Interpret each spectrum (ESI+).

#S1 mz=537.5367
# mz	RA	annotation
281.2957	20	C18H37N2+
282.2798	100	C18H36NO+
283.2823	22
299.3062	23	C18H39N2O+
300.3062	7
537.5371	85	C34H69N2O2+ precursor
What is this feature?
Tentatively N-[2-(hexadecanoylamino)ethyl]hexadecanamide, CCCCCCCCCCCCCCCC(=O)NCCNC(=O)CCCCCCCCCCCCCCC or a related isomer (C34H68N2O2, [M+H]+). RT = 628 s.
Candidates for C34H68N2O2 [M+H]+, with the chance of each: N-[2-(hexadecanoylamino)ethyl]hexadecanamide, CCCCCCCCCCCCCCCC(=O)NCCNC(=O)CCCCCCCCCCCCCCC, p=0.68; other, p=0.32

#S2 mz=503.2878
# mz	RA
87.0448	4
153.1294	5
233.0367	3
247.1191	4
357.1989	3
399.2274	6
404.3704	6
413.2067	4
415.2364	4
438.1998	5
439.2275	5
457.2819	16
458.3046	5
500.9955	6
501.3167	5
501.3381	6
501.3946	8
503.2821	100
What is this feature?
Precursor loses CH2O2 to 457.2819. Low-mass fragments fit 87.0448 C4H7O2+. No formula scored well. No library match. RT = 630 s

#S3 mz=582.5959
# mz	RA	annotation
82.9454	8
90.9812	9
145.0840	10
150.0975	10
170.1109	11
173.1546	8
216.9207	7
254.2544	15
282.2788	100	C18H36NO+
283.2830	26
299.3046	61	C18H39N2O+
300.3023	7
500.9955	7
515.3499	12
537.5353	94	C34H69N2O2+
538.5535	25	C35H72NO2+
580.3185	10
580.9009	9
Best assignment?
Tentatively N-[2-(hexadecanoylamino)ethyl]octadecanamide, CCCCCCCCCCCCCCCCCC(=O)NCCNC(=O)CCCCCCCCCCCCCCC or a related isomer (C36H72N2O2, [M+NH4]+). A better scan would help confirm this. RT = 629 s.
Candidates for C36H72N2O2 [M+NH4]+, with the chance of each: N-[2-(hexadecanoylamino)ethyl]octadecanamide, CCCCCCCCCCCCCCCCCC(=O)NCCNC(=O)CCCCCCCCCCCCCCC, p=0.66; other, p=0.34

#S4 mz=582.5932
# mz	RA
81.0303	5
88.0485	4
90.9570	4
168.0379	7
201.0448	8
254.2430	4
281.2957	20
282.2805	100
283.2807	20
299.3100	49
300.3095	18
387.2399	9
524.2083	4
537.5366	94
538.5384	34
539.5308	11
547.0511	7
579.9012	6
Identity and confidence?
Ion formula probably C36H76N3O2+. A better scan would help confirm this. RT = 630 s

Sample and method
Organism: Homo sapiens
Instrument: maXis impact HD
This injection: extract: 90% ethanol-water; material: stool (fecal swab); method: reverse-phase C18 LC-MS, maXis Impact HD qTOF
Title: American Gut Phase 1 - Metabolomics
MassIVE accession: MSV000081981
